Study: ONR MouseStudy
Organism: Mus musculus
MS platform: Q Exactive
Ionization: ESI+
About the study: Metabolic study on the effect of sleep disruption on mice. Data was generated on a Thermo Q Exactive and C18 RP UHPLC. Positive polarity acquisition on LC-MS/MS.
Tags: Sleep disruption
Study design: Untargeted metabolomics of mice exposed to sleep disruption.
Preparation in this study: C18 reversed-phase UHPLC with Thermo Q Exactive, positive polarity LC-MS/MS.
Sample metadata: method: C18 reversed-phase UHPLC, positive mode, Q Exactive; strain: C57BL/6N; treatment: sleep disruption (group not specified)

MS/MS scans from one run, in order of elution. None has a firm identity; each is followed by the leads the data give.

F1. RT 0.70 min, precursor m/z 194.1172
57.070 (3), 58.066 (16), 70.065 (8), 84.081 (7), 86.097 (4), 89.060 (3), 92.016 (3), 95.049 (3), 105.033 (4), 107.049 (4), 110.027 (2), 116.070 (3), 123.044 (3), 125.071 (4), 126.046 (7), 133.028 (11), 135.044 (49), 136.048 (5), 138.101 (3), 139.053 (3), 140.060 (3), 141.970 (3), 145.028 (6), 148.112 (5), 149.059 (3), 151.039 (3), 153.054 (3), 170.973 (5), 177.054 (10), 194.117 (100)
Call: C11H16NO2+; most likely C11H15NO2 as [M+H]+. No structure assigned. (p = 0.79).
Fragment ions: 57.070 = C4H9+ (loss of C7H7NO2) | 58.066 = C3H8N+ (loss of C8H8O2) | 70.065 = C4H8N+ (loss of C7H8O2) | 84.081 = C5H10N+ (loss of C6H6O2) | 86.097 = C5H12N+ (loss of C6H4O2) | 95.049 = C6H7O+ (loss of C5H9NO) | 105.033 = C7H5O+ (loss of C4H11NO) | 107.049 = C7H7O+ (loss of C4H9NO) | 116.070 = C5H10NO2+ (loss of C6H6) | 123.044 = C7H7O2+ (loss of C4H9N) | 126.046 = C10H6+• | 135.044 = C8H7O2+ (loss of C3H9N) | 148.112 = C10H14N+ (loss of CH2O2) | 149.059 = C9H9O2+ (loss of C2H7N) | 194.117 = C11H16NO2+ (precursor)

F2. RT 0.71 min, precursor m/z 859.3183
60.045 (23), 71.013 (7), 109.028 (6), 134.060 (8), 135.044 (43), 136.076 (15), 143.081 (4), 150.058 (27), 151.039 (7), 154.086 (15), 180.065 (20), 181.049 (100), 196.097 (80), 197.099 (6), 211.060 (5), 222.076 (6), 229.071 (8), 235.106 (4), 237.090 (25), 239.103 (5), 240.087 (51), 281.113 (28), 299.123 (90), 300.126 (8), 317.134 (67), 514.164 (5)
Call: Small ions: 154.086 C8H12NO2+, 136.076 C8H10NO+, 71.013 C3H3O2+, 60.045 C2H6NO+. Possible markers: 136.076 (tyrosine immonium). No formula scored well. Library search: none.

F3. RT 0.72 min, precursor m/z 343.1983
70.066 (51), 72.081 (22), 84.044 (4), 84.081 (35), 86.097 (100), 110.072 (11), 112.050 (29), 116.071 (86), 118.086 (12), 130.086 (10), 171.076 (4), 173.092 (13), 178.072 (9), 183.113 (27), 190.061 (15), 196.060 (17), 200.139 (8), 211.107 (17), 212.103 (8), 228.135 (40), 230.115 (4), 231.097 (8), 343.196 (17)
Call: [M+H]+ of C15H26N4O5; a weak lead is Leu-Asn-Pro, CC(C)CC(N)C(=O)NC(CC(N)=O)C(=O)N1CCCC1C(=O)O or something close to it. (p = 0.50).
Structure candidates for C15H26N4O5 [M+H]+, most likely first: 38% Leu-Asn-Pro, CC(C)CC(N)C(=O)NC(CC(N)=O)C(=O)N1CCCC1C(=O)O | 7% Ile-Asn-Pro, CCC(C)C(N)C(=O)NC(CC(N)=O)C(=O)N1CCCC1C(=O)O | 55% something else
Fragment ions: 70.066 = C4H8N+ | 72.081 = C4H10N+ | 84.044 = C4H6NO+ | 84.081 = C5H10N+ | 86.097 = C5H12N+ | 110.072 = C5H8N3+ | 112.050 = C4H6N3O+ | 116.071 = C5H10NO2+ | 118.086 = C5H12NO2+ | 130.086 = C6H12NO2+ | 171.076 = C7H11N2O3+ (loss of C8H16N2O2) | 173.092 = C7H13N2O3+ (loss of C8H14N2O2) | 183.113 = C9H15N2O2+ (loss of C6H12N2O3) | 196.060 = C9H10NO4+ (loss of C6H17N3O) | 200.139 = C9H18N3O2+ (loss of C6H9NO3) | 211.107 = C10H15N2O3+ (loss of C5H12N2O2) | 212.103 = C9H14N3O3+ (loss of C6H13NO2) | 228.135 = C10H18N3O3+ (loss of C5H9NO2) | 231.097 = C9H15N2O5+ (loss of C6H12N2) | 343.196 = C15H27N4O5+ (precursor)

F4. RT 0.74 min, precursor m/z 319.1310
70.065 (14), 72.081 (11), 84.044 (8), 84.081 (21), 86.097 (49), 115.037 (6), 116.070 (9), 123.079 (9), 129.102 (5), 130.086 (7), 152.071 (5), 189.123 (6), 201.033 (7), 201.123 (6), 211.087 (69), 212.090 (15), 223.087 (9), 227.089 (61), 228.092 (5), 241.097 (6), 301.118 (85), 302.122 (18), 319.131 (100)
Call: Small ions: 152.071 C8H10NO2+, 116.070 C5H10NO2+, 86.097 C5H12N+, 84.081 C5H10N+, 84.044 C4H6NO+, 72.081 C4H10N+, 70.065 C4H8N+. Possible markers: 86.097 (leucine or isoleucine immonium), 84.081 (lysine or pipecolate immonium), 70.065 (proline immonium). No formula scored well. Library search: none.

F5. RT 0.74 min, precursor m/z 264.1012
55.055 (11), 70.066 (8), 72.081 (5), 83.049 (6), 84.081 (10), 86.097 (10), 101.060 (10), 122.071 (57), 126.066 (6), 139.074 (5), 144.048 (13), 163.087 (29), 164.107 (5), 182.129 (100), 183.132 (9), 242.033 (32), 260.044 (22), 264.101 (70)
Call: Small ions: 126.066 C5H8N3O+, 122.071 C6H8N3+, 101.060 C5H9O2+, 86.097 C5H12N+, 84.081 C5H10N+, 83.049 C5H7O+, 70.066 C4H8N+, 55.055 C4H7+. No formula scored well. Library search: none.

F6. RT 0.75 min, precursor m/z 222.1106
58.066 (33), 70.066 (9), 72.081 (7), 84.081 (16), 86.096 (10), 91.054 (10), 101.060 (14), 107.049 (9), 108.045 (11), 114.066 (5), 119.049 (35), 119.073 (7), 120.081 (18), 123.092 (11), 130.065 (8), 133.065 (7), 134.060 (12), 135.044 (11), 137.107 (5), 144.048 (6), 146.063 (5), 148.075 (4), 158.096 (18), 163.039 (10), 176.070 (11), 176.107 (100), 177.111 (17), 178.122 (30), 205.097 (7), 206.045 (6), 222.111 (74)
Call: Neutral losses: C2H6O to 176.070. Small ions: 158.096 C11H12N+, 130.065 C9H8N+, 120.081 C8H10N+, 91.054 C7H7+, 86.096 C5H12N+, 84.081 C5H10N+, 72.081 C4H10N+, 70.066 C4H8N+, 58.066 C3H8N+. Possible markers: 120.081 (phenylalanine immonium), 84.081 (lysine or pipecolate immonium). No formula scored well. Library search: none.

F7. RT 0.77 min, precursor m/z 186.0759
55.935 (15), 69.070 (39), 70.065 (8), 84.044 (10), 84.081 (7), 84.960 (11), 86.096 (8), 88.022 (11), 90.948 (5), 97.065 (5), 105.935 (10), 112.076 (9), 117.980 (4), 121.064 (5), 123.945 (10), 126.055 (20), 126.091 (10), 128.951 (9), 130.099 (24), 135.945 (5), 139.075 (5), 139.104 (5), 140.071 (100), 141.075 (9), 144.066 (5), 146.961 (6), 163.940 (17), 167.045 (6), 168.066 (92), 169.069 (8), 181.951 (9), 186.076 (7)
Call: C8H12NO4+; most likely C8H11NO4 as [M+H]+. No structure assigned. (p = 0.86).
Fragment ions: 69.070 = C5H9+ (loss of C3H3NO4) | 70.065 = C4H8N+ (loss of C4H4O4) | 84.044 = C4H6NO+ (loss of C4H6O3) | 84.081 = C5H10N+ (loss of C3H2O4) | 86.096 = C5H12N+ (loss of C3O4) | 97.065 = C6H9O+ (loss of C2H3NO3) | 112.076 = C6H10NO+ (loss of C2H2O3) | 126.055 = C6H8NO2+ (loss of C2H4O2) | 140.071 = C7H10NO2+ (loss of CH2O2) | 144.066 = C6H10NO3+ (loss of C2H2O) | 168.066 = C8H10NO3+ (loss of H2O) | 186.076 = C8H12NO4+ (precursor)

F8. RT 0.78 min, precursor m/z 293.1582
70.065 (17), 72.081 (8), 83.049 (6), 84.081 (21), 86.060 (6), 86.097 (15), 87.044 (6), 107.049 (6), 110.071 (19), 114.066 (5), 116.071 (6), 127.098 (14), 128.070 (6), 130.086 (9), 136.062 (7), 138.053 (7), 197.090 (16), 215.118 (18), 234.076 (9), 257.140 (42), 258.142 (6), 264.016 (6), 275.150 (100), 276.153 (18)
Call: Small ions: 127.098 C5H11N4+, 116.071 C5H10NO2+, 110.071 C5H8N3+, 107.049 C7H7O+, 87.044 C4H7O2+, 86.097 C5H12N+, 86.060 C4H8NO+, 84.081 C5H10N+, 72.081 C4H10N+, 70.065 C4H8N+. Possible markers: 110.071 (histidine immonium), 86.097 (leucine or isoleucine immonium), 84.081 (lysine or pipecolate immonium). No formula scored well. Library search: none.

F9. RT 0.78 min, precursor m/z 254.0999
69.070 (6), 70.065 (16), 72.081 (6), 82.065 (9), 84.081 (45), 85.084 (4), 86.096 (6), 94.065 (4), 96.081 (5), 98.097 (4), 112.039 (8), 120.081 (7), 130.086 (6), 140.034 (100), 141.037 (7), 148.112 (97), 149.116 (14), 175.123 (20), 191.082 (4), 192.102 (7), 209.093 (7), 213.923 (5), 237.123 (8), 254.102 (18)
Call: C10H17NNaO5+; most likely C10H17NO5 as [M+Na]+. No structure assigned. This ion alone may not settle the call. (p = 0.88).
Fragment ions: 69.070 = C5H9+ (loss of C5H8NNaO5) | 70.065 = C4H8N+ (loss of C6H9NaO5) | 72.081 = C4H10N+ (loss of C6H7NaO5) | 82.065 = C5H8N+ (loss of C5H9NaO5) | 84.081 = C5H10N+ (loss of C5H7NaO5) | 86.096 = C5H12N+ (loss of C5H5NaO5) | 94.065 = C6H8N+ (loss of C4H9NaO5) | 96.081 = C6H10N+ (loss of C4H7NaO5) | 98.097 = C6H12N+ (loss of C4H5NaO5) | 112.039 = C5H6NO2+ (loss of C5H11NaO3) | 120.081 = C8H10N+ (loss of C2H7NaO5) | 130.086 = C6H12NO2+ (loss of C4H5NaO3) | 140.034 = C6H6NO3+ (loss of C4H11NaO2) | 254.102 = C10H17NNaO5+ (precursor)

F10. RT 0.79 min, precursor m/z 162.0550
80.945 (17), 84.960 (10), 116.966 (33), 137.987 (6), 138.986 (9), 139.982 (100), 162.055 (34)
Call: Best ion formula, uncertain: C9H8NO2+. May be an in-source fragment. Much of the strong signal is not assigned to this ion.

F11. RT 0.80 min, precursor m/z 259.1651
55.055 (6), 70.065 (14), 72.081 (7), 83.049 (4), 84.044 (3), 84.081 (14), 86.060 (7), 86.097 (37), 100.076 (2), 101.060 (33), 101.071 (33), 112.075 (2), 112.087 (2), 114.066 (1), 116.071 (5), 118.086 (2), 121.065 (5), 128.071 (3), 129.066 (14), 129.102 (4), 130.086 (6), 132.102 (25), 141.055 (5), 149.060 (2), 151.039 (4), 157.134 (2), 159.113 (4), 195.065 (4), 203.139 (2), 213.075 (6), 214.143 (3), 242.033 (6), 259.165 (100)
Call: C12H23N2O4+; most likely C12H22N2O4 as [M+H]+. No structure assigned. (p = 0.88).
Fragment ions: 55.055 = C4H7+ | 70.065 = C4H8N+ (loss of C8H15NO4) | 72.081 = C4H10N+ (loss of C8H13NO4) | 83.049 = C5H7O+ (loss of C7H16N2O3) | 84.044 = C4H6NO+ (loss of C8H17NO3) | 84.081 = C5H10N+ (loss of C7H13NO4) | 86.060 = C4H8NO+ (loss of C8H15NO3) | 86.097 = C5H12N+ (loss of C7H11NO4) | 100.076 = C5H10NO+ (loss of C7H13NO3) | 101.060 = C5H9O2+ (loss of C7H14N2O2) | 101.071 = C4H9N2O+ (loss of C8H14O3) | 112.075 = C6H10NO+ (loss of C6H13NO3) | 116.071 = C5H10NO2+ (loss of C7H13NO2) | 118.086 = C5H12NO2+ (loss of C7H11NO2) | 121.065 = C8H9O+ (loss of C4H14N2O3) | 128.071 = C6H10NO2+ (loss of C6H13NO2) | 129.066 = C5H9N2O2+ (loss of C7H14O2) | 129.102 = C6H13N2O+ (loss of C6H10O3) | 130.086 = C6H12NO2+ (loss of C6H11NO2) | 132.102 = C6H14NO2+ (loss of C6H9NO2) | 141.055 = C7H9O3+ (loss of C5H14N2O) | 149.060 = C9H9O2+ (loss of C3H14N2O2) | 157.134 = C8H17N2O+ (loss of C4H6O3) | 159.113 = C7H15N2O2+ (loss of C5H8O2) | 203.139 = C9H19N2O3+ (loss of C3H4O) | 214.143 = C11H20NO3+ (loss of CH3NO) | 259.165 = C12H23N2O4+ (precursor)

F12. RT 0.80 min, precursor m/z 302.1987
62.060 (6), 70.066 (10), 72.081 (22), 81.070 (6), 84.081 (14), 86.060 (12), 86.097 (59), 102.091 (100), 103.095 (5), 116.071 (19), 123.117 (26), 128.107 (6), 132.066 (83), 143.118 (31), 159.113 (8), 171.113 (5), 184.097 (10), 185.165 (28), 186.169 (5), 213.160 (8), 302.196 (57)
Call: Small ions: 143.118 C7H15N2O+, 123.117 C9H15+, 86.097 C5H12N+, 86.060 C4H8NO+, 84.081 C5H10N+, 81.070 C6H9+, 72.081 C4H10N+, 70.066 C4H8N+, 62.060 C2H8NO+. Possible markers: 86.097 (leucine or isoleucine immonium). No formula scored well. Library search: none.

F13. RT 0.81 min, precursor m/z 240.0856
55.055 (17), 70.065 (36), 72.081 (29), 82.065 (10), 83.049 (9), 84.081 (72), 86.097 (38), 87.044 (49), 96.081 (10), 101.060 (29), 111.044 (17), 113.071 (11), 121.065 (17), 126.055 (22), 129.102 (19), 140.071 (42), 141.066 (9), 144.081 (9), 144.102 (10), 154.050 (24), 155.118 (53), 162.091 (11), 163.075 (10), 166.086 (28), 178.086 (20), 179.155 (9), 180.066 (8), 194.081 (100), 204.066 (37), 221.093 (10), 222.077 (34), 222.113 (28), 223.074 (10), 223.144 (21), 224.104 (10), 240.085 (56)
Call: Best ion formula, uncertain: C11H14NO5+. (p = 0.54).
Fragment ions: 55.055 = C4H7+ (loss of C7H7NO5) | 70.065 = C4H8N+ (loss of C7H6O5) | 72.081 = C4H10N+ (loss of C7H4O5) | 82.065 = C5H8N+ (loss of C6H6O5) | 83.049 = C5H7O+ (loss of C6H7NO4) | 84.081 = C5H10N+ (loss of C6H4O5) | 87.044 = C4H7O2+ (loss of C7H7NO3) | 96.081 = C6H10N+ (loss of C5H4O5) | 101.060 = C5H9O2+ (loss of C6H5NO3) | 111.044 = C6H7O2+ (loss of C5H7NO3) | 121.065 = C8H9O+ (loss of C3H5NO4) | 126.055 = C6H8NO2+ (loss of C5H6O3) | 140.071 = C7H10NO2+ (loss of C4H4O3) | 144.081 = C10H10N+ (loss of CH4O5) | 154.050 = C7H8NO3+ (loss of C4H6O2) | 162.091 = C10H12NO+ (loss of CH2O4) | 163.075 = C10H11O2+ (loss of CH3NO3) | 166.086 = C9H12NO2+ (loss of C2H2O3) | 178.086 = C10H12NO2+ (loss of CH2O3) | 180.066 = C9H10NO3+ (loss of C2H4O2) | 194.081 = C10H12NO3+ (loss of CH2O2) | 204.066 = C11H10NO3+ (loss of 2 H2O) | 222.077 = C11H12NO4+ (loss of H2O) | 240.085 = C11H14NO5+ (precursor)

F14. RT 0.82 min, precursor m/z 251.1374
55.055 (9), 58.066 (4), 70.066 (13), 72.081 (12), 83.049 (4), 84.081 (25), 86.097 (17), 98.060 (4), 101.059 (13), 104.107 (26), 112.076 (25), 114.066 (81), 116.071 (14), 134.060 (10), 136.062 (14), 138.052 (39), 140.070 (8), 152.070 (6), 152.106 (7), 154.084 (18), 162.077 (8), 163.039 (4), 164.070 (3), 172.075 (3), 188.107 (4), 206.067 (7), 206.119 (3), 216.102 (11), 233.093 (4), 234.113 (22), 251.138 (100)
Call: C11H20N2NaO3+; most likely C11H20N2O3 as [M+Na]+. No structure assigned. This scan alone may not settle the call. (p = 0.82).
Structure candidates for C11H20N2O3 [M+Na]+, most likely first: 12% Leucylproline, CC(C)CC(N)C(=O)N1CCCC1C(=O)O | 4% Pro-ile, CCC(C)C(NC(=O)C1CCCN1)C(=O)O | 4% H-Ile-Pro-OH, CCC(C)C(N)C(=O)N1CCCC1C(=O)O | 80% something else
Fragment ions: 55.055 = C4H7+ (loss of C7H13N2NaO3) | 58.066 = C3H8N+ (loss of C8H12NNaO3) | 70.066 = C4H8N+ (loss of C7H12NNaO3) | 72.081 = C4H10N+ (loss of C7H10NNaO3) | 83.049 = C5H7O+ (loss of C6H13N2NaO2) | 84.081 = C5H10N+ (loss of C6H10NNaO3) | 86.097 = C5H12N+ (loss of C6H8NNaO3) | 98.060 = C5H8NO+ (loss of C6H12NNaO2) | 101.059 = C5H9O2+ (loss of C6H11N2NaO) | 104.107 = C5H14NO+ (loss of C6H6NNaO2) | 112.076 = C6H10NO+ (loss of C5H10NNaO2) | 134.060 = C8H8NO+ (loss of C3H12NNaO2) | 138.052 = C5H9NNaO2+ (loss of C6H11NO) | 140.070 = C7H10NO2+ (loss of C4H10NNaO) | 152.070 = C8H10NO2+ (loss of C3H10NNaO) | 152.106 = C9H14NO+ (loss of C2H6NNaO2) | 154.084 = C6H13NNaO2+ (loss of C5H7NO) | 164.070 = C9H10NO2+ (loss of C2H10NNaO) | 251.138 = C11H20N2NaO3+ (precursor)

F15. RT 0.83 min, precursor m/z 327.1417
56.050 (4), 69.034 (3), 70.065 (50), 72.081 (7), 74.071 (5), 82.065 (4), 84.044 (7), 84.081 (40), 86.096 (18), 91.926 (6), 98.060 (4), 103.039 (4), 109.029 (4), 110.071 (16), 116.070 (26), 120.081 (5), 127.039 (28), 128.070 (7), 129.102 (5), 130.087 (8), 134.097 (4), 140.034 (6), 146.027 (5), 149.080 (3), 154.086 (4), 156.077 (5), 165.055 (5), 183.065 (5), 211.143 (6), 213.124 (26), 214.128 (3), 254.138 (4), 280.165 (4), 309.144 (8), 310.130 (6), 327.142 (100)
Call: Small ions: 154.086 C8H12NO2+, 140.034 C6H6NO3+, 134.097 C9H12N+, 130.087 C6H12NO2+, 129.102 C6H13N2O+, 120.081 C8H10N+, 116.070 C5H10NO2+, 109.029 C6H5O2+, 103.039 C4H7O3+, 98.060 C5H8NO+, 86.096 C5H12N+, 84.081 C5H10N+, 84.044 C4H6NO+, 82.065 C5H8N+, 74.071 C2H8N3+, 72.081 C4H10N+, 70.065 C4H8N+, 69.034 C4H5O+, 56.050 C3H6N+. Possible markers: 86.096 (leucine or isoleucine immonium), 84.081 (lysine or pipecolate immonium), 70.065 (proline immonium). No formula scored well. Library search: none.

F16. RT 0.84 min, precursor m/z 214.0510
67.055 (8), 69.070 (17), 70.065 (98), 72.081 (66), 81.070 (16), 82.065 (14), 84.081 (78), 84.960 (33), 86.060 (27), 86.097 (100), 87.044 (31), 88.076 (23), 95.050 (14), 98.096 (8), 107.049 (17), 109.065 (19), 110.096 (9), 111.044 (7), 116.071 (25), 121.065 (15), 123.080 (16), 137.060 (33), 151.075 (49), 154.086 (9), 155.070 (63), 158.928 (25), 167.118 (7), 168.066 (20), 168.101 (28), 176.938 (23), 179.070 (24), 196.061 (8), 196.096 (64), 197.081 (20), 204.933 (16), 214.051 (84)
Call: Best ion formula, uncertain: C7H13NNaO3S+. The call may need more than this one scan. (p = 0.58).
Structure candidates for C7H13NO3S [M+Na]+, most likely first: 41% N-acetyl-dl-methionine, CSCCC(NC(C)=O)C(=O)O | 59% something else
Fragment ions: 67.055 = C5H7+ (loss of C2H6NNaO3S) | 69.070 = C5H9+ (loss of C2H4NNaO3S) | 70.065 = C4H8N+ (loss of C3H5NaO3S) | 72.081 = C4H10N+ (loss of C3H3NaO3S) | 81.070 = C6H9+ (loss of CH4NNaO3S) | 82.065 = C5H8N+ (loss of C2H5NaO3S) | 84.081 = C5H10N+ (loss of C2H3NaO3S) | 86.060 = C4H8NO+ (loss of C3H5NaO2S) | 86.097 = C5H12N+ (loss of C2HNaO3S) | 87.044 = C4H7O2+ (loss of C3H6NNaOS) | 88.076 = C4H10NO+ (loss of C3H3NaO2S) | 95.050 = C6H7O+ (loss of CH6NNaO2S) | 98.096 = C6H12N+ (loss of CHNaO3S) | 107.049 = C7H7O+ (loss of H6NNaO2S) | 109.065 = C7H9O+ (loss of H4NNaO2S) | 110.096 = C7H12N+ (loss of HNaO3S) | 111.044 = C6H7O2+ (loss of CH6NNaOS) | 116.071 = C5H10NO2+ (loss of C2H3NaOS) | 214.051 = C7H13NNaO3S+ (precursor)
